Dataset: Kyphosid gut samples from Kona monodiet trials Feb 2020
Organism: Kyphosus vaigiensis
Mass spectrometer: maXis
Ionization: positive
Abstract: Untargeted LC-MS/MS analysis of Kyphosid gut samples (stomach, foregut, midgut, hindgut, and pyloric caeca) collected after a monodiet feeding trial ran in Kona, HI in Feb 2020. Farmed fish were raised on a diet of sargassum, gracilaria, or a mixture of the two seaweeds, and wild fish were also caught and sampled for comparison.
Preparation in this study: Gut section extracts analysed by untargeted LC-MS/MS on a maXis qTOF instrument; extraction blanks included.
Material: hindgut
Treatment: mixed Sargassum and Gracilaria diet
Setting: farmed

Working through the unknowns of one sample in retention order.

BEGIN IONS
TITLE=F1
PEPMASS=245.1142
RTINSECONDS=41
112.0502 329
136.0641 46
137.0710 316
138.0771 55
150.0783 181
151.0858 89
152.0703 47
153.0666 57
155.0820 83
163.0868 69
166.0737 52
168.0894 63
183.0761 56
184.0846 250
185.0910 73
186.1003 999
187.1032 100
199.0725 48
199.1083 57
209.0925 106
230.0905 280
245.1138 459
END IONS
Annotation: [M+H]+ of C10H16N2O5, probably Palythine, COC1=C(NCC(=O)O)CC(O)(CO)CC1=N.
Assigned peaks: m/z 245.1138 precursor; m/z 230.0905 C9H14N2O5+•; m/z 209.0925 C10H13N2O3+; m/z 199.1083 C9H15N2O3+; m/z 185.0910 C8H13N2O3+ from *NC1=C(OC)C(=N)CC(O)(CO)C1; m/z 184.0846 C8H12N2O3+•; m/z 183.0761 C8H11N2O3+; m/z 163.0868 C9H11N2O+; m/z 155.0820 C7H11N2O2+; m/z 153.0666 C7H9N2O2+; m/z 152.0703 C8H10NO2+; m/z 151.0858 C8H11N2O+; m/z 150.0783 C8H10N2O+•; m/z 137.0710 C7H9N2O+
Candidates for C10H16N2O5 [M+H]+, with the chance of each: Palythine, COC1=C(NCC(=O)O)CC(O)(CO)CC1=N, p=0.81; something else, p=0.19

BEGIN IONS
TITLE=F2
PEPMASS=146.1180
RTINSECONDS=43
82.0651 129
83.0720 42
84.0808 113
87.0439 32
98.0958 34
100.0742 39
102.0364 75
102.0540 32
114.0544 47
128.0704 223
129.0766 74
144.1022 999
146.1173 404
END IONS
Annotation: The ion is C7H16NO2+.

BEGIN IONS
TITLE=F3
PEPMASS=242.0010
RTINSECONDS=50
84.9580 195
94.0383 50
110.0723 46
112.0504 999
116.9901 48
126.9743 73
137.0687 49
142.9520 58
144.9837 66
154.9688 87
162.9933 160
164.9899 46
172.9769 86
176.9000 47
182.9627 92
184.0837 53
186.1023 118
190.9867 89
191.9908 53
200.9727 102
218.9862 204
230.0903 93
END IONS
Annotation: Likely inorganic or metal-containing ion. This scan alone may not settle the call.

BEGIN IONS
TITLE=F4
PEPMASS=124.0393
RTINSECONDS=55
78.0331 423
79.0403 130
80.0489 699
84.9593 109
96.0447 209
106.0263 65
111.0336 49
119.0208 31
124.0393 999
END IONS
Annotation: [M+H]+ of C6H5NO2, probably nicotinic acid, O=C(O)c1cccnc1.
Assigned peaks: m/z 124.0393 precursor; m/z 96.0447 C5H6NO+; m/z 80.0489 C5H6N+; m/z 78.0331 C5H4N+
Candidates for C6H5NO2 [M+H]+, with the chance of each: nicotinic acid, O=C(O)c1cccnc1, p=0.89; something else, p=0.11

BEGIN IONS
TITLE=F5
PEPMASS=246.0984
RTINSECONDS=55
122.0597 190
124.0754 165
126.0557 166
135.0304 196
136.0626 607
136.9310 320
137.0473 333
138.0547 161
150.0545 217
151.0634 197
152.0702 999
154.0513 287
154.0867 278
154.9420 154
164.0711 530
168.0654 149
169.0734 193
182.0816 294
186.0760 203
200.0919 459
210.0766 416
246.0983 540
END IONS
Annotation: [M+H]+ of C10H15NO6; best candidate, uncertain: Mycosporine glycine, COC1=C(NCC(=O)O)CC(O)(CO)CC1=O. Likely class: Carboxylic acids and derivatives.
Assigned peaks: m/z 246.0983 precursor; m/z 210.0766 C10H12NO4+; m/z 200.0919 C9H14NO4+; m/z 186.0760 C8H12NO4+; m/z 182.0816 C9H12NO3+; m/z 169.0734 C8H11NO3+•; m/z 168.0654 C8H10NO3+; m/z 164.0711 C9H10NO2+; m/z 154.0867 C8H12NO2+; m/z 152.0702 C8H10NO2+; m/z 151.0634 C8H9NO2+•; m/z 150.0545 C8H8NO2+; m/z 138.0547 C7H8NO2+; m/z 137.0473 C7H7NO2+•; m/z 135.0304 C7H5NO2+•; m/z 126.0557 C6H8NO2+; m/z 124.0754 C7H10NO+; m/z 122.0597 C7H8NO+
Candidates for C10H15NO6 [M+H]+, with the chance of each: Mycosporine glycine, COC1=C(NCC(=O)O)CC(O)(CO)CC1=O, p=0.54; something else, p=0.46

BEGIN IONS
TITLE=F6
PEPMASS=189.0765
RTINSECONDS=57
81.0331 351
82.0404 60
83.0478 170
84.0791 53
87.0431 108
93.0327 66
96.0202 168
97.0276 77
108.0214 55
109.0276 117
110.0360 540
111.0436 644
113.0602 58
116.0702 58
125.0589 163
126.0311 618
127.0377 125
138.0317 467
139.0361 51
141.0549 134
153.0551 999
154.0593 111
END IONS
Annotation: Likely formula C8H12O5 ([M+H]+, ion C8H13O5+).
Assigned peaks: m/z 153.0551 C8H9O3+; m/z 141.0549 C7H9O3+; m/z 138.0317 C7H6O3+•; m/z 126.0311 C6H6O3+•; m/z 125.0589 C7H9O2+; m/z 113.0602 C6H9O2+; m/z 111.0436 C6H7O2+; m/z 110.0360 C6H6O2+•; m/z 109.0276 C6H5O2+; m/z 97.0276 C5H5O2+; m/z 96.0202 C5H4O2+•; m/z 93.0327 C6H5O+; m/z 87.0431 C4H7O2+; m/z 81.0331 C5H5O+
Candidates for C8H12O5 [M+H]+, with the chance of each: COC1=C(OC)C(O)(CO)CC1=O (in silico), p=0.12; 4-deoxygadusol, COC1=C(O)CC(O)(CO)CC1=O, p=0.06; COC1=C(O)C(=O)CC1C(O)CO, p=0.04; something else, p=0.78

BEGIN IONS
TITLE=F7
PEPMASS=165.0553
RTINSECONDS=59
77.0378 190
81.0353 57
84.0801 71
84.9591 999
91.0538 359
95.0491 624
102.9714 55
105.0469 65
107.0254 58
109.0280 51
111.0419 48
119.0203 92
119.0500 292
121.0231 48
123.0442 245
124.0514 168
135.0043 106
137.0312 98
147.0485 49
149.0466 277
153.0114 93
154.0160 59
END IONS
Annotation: Best ion formula, uncertain: C9H9O3+.
Assigned peaks: m/z 124.0514 C7H8O2+•; m/z 123.0442 C7H7O2+; m/z 119.0500 C8H7O+; m/z 109.0280 C6H5O2+; m/z 95.0491 C6H7O+; m/z 91.0538 C7H7+; m/z 77.0378 C6H5+

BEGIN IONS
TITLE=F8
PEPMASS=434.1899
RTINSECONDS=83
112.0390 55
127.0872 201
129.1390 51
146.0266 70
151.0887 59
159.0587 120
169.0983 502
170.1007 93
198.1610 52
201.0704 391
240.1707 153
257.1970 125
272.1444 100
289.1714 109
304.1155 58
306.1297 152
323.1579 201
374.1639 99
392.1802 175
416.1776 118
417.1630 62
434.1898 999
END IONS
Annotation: Likely formula C17H31N5O4S2 ([M+H]+, ion C17H32N5O4S2+). Likely class: Carboxylic acids and derivatives.
Assigned peaks: m/z 434.1898 precursor; m/z 417.1630 C17H29N4O4S2+; m/z 416.1776 C17H30N5O3S2+; m/z 323.1579 C12H27N4O2S2+; m/z 306.1297 C12H24N3O2S2+; m/z 304.1155 C12H22N3O2S2+; m/z 257.1970 C12H25N4O2+; m/z 240.1707 C12H22N3O2+; m/z 159.0587 C6H11N2OS+; m/z 146.0266 C5H8NO2S+; m/z 129.1390 C7H17N2+; m/z 127.0872 C6H11N2O+; m/z 112.0390 C5H6NO2+

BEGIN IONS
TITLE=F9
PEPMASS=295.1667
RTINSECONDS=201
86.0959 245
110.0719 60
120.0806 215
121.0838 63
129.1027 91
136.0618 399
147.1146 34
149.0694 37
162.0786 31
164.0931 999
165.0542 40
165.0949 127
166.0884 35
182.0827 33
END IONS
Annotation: Best ion formula, uncertain: C15H23N2O4+. This scan alone may not settle the call.

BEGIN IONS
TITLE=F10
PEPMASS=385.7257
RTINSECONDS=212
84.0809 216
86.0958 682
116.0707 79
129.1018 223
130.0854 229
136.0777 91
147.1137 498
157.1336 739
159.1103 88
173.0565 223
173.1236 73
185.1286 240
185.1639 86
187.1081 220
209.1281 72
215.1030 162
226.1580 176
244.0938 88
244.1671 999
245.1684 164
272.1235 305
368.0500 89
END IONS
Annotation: Low-mass fragments fit 116.0707 C5H10NO2+, 86.0958 C5H12N+, 84.0809 C5H10N+.

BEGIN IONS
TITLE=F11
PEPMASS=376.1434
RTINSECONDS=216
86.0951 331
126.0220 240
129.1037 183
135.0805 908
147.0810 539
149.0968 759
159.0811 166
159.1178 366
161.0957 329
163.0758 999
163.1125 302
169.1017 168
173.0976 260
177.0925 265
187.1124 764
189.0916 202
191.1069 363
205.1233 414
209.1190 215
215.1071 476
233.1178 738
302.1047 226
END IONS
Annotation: Likely formula C16H25NO7S ([M+H]+, ion C16H26NO7S+).
Assigned peaks: m/z 302.1047 C13H20NO5S+; m/z 233.1178 C14H17O3+; m/z 215.1071 C14H15O2+; m/z 209.1190 C15H15N+•; m/z 205.1233 C13H17O2+; m/z 191.1069 C12H15O2+; m/z 189.0916 C12H13O2+; m/z 187.1124 C13H15O+; m/z 169.1017 C13H13+; m/z 163.1125 C11H15O+; m/z 163.0758 C10H11O2+; m/z 161.0957 C11H13O+; m/z 159.0811 C11H11O+; m/z 149.0968 C10H13O+; m/z 147.0810 C10H11O+; m/z 135.0805 C9H11O+; m/z 126.0220 C2H8NO3S+

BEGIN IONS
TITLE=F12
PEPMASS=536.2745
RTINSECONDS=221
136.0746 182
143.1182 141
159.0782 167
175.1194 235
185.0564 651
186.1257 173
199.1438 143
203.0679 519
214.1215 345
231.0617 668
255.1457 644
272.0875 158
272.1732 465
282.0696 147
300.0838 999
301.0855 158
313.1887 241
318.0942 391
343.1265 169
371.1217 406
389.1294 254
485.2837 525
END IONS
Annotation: Low-mass fragments fit 143.1182 C7H15N2O+.

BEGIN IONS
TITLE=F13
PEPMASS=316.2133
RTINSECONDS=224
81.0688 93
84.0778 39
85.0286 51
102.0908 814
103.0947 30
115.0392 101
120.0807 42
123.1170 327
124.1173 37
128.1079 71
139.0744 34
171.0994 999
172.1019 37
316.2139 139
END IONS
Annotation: Best ion formula, uncertain: C16H30NO5+.
Assigned peaks: m/z 316.2139 precursor; m/z 128.1079 C7H14NO+; m/z 123.1170 C9H15+; m/z 120.0807 C8H10N+; m/z 115.0392 C5H7O3+; m/z 102.0908 C5H12NO+; m/z 85.0286 C4H5O2+
Candidates for C16H29NO5 [M+H]+, with the chance of each: COC(=O)CCC(=O)OCCN1C(C)(C)CC(O)CC1(C)C, p=0.24; something else, p=0.76

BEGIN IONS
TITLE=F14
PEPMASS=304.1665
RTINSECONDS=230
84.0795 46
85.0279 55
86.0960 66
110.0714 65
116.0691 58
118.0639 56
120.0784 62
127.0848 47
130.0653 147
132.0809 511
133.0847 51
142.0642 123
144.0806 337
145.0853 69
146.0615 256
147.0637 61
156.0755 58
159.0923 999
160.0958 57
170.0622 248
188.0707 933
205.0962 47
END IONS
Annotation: [M+H]+ of C16H21N3O3; a weak lead is Val-trp, CC(C)C(N)C(=O)NC(Cc1c[nH]c2ccccc12)C(=O)O or something close to it. Likely class: Carboxylic acids and derivatives.
Assigned peaks: m/z 205.0962 C11H13N2O2+; m/z 188.0707 C11H10NO2+; m/z 159.0923 C10H11N2+; m/z 144.0806 C10H10N+; m/z 142.0642 C10H8N+; m/z 132.0809 C9H10N+; m/z 130.0653 C9H8N+; m/z 110.0714 C5H8N3+; m/z 86.0960 C5H12N+; m/z 85.0279 C4H5O2+
Candidates for C16H21N3O3 [M+H]+, with the chance of each: Val-trp, CC(C)C(N)C(=O)NC(Cc1c[nH]c2ccccc12)C(=O)O, p=0.60; 2-(2-aminopentanoylamino)-3-(1H-indol-3-yl)propanoic acid, CCCC(N)C(=O)NC(Cc1c[nH]c2ccccc12)C(=O)O, p=0.07; tryptophylvaline, CC(C)C(NC(=O)C(N)Cc1c[nH]c2ccccc12)C(=O)O, p=0.04; something else, p=0.29

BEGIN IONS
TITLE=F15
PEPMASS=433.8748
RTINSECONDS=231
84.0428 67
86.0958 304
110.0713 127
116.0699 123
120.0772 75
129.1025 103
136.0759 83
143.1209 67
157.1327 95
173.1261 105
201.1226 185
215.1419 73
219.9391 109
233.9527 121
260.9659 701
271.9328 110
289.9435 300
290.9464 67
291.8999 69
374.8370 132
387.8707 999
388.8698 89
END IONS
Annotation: Low-mass fragments fit 136.0759 C8H10NO+, 129.1025 C6H13N2O+, 116.0699 C5H10NO2+, 86.0958 C5H12N+.

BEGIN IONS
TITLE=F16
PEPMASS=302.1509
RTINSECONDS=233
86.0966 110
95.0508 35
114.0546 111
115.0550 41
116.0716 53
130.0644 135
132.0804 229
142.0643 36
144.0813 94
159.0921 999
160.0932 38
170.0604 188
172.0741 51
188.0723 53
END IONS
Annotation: Likely trp-pro, NC(Cc1c[nH]c2ccccc12)C(=O)N1CCCC1C(=O)O or a close isomer (C16H19N3O3, [M+H]+).
Assigned peaks: m/z 170.0604 C11H8NO+; m/z 159.0921 C10H11N2+; m/z 144.0813 C10H10N+; m/z 132.0804 C9H10N+; m/z 130.0644 C9H8N+; m/z 114.0546 C5H8NO2+; m/z 86.0966 C5H12N+
Candidates for C16H19N3O3 [M+H]+, with the chance of each: trp-pro, NC(Cc1c[nH]c2ccccc12)C(=O)N1CCCC1C(=O)O, p=0.83; something else, p=0.17

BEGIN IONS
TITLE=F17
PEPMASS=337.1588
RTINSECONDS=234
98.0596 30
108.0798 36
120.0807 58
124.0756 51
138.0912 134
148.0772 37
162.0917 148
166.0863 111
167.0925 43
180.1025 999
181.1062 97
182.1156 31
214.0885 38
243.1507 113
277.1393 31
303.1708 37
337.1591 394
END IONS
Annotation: Best ion formula, uncertain: C17H25N2O3S+.
Assigned peaks: m/z 337.1591 precursor; m/z 180.1025 C10H14NO2+; m/z 166.0863 C9H12NO2+; m/z 162.0917 C10H12NO+; m/z 138.0912 C8H12NO+; m/z 124.0756 C7H10NO+; m/z 120.0807 C8H10N+

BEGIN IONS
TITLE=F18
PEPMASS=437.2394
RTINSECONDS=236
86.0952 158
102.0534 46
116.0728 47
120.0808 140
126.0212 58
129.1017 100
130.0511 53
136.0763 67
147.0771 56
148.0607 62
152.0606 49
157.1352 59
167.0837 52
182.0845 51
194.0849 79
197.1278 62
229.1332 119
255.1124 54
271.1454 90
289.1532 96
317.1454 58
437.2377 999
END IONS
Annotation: Likely formula C21H32N4O6 ([M+H]+, ion C21H33N4O6+). Likely class: Polypeptides. This scan alone may not settle the call.
Assigned peaks: m/z 437.2377 precursor; m/z 317.1454 C12H21N4O6+; m/z 289.1532 C16H21N2O3+; m/z 271.1454 C16H19N2O2+; m/z 229.1332 C14H17N2O+; m/z 197.1278 C10H17N2O2+; m/z 194.0849 C13H10N2+•; m/z 182.0845 C12H10N2+•; m/z 148.0607 C5H10NO4+; m/z 147.0771 C5H11N2O3+; m/z 136.0763 C8H10NO+; m/z 129.1017 C6H13N2O+; m/z 120.0808 C8H10N+

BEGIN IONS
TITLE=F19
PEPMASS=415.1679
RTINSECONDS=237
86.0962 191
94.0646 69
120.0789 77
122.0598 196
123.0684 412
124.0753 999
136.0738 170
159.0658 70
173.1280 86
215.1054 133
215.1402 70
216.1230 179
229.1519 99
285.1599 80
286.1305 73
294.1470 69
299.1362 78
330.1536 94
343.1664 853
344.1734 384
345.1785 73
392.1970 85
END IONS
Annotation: Low-mass fragments fit 94.0646 C6H8N+, 86.0962 C5H12N+.

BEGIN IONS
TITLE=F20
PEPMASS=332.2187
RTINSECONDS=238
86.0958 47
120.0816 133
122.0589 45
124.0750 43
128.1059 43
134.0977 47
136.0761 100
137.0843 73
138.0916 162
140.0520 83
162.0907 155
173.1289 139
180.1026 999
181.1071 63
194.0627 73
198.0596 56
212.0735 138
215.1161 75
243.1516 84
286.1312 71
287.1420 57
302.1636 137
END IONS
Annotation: Likely formula C15H29N3O5 ([M+H]+, ion C15H30N3O5+). This scan alone may not settle the call.
Assigned peaks: m/z 180.1026 C10H14NO2+; m/z 173.1289 C8H17N2O2+; m/z 162.0907 C10H12NO+; m/z 138.0916 C8H12NO+; m/z 136.0761 C8H10NO+; m/z 124.0750 C7H10NO+; m/z 120.0816 C8H10N+; m/z 86.0958 C5H12N+
Candidates for C15H29N3O5 [M+H]+, with the chance of each: Ile-Ser-Ile, CCC(C)C(N)C(=O)NC(CO)C(=O)NC(C(=O)O)C(C)CC, p=0.09; Leu-Ser-Leu, CC(C)CC(N)C(=O)NC(CO)C(=O)NC(CC(C)C)C(=O)O, p=0.05; Ile-Ser-Leu, CCC(C)C(N)C(=O)NC(CO)C(=O)NC(CC(C)C)C(=O)O, p=0.04; Leu-Ser-Ile, CCC(C)C(NC(=O)C(CO)NC(=O)C(N)CC(C)C)C(=O)O, p=0.03; something else, p=0.79

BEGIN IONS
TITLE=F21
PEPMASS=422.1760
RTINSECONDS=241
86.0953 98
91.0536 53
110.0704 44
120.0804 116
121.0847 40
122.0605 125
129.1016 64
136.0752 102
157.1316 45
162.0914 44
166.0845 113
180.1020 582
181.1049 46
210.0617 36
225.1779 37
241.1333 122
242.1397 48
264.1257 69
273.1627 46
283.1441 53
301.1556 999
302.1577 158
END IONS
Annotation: Best ion formula, uncertain: C20H28N3O5S+.
Assigned peaks: m/z 301.1556 C17H21N2O3+; m/z 283.1441 C17H19N2O2+; m/z 264.1257 C11H22NO4S+; m/z 242.1397 C12H20NO4+; m/z 241.1333 C15H17N2O+; m/z 180.1020 C10H14NO2+; m/z 162.0914 C10H12NO+; m/z 136.0752 C8H10NO+; m/z 129.1016 C6H13N2O+; m/z 122.0605 C7H8NO+; m/z 120.0804 C8H10N+; m/z 110.0704 C5H8N3+; m/z 91.0536 C7H7+

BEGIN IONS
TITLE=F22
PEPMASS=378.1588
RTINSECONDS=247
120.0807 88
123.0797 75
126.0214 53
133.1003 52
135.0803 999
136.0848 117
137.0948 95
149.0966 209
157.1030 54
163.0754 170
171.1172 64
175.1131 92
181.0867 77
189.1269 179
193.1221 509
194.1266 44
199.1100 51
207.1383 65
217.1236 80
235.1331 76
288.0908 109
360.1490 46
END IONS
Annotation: Low-mass fragments fit 171.1172 C13H15+, 149.0966 C10H13O+, 133.1003 C10H13+, 120.0807 C8H10N+. Tentative formulas, best first: C19H25ClN3O3+ (score 0.29, explains 97%).
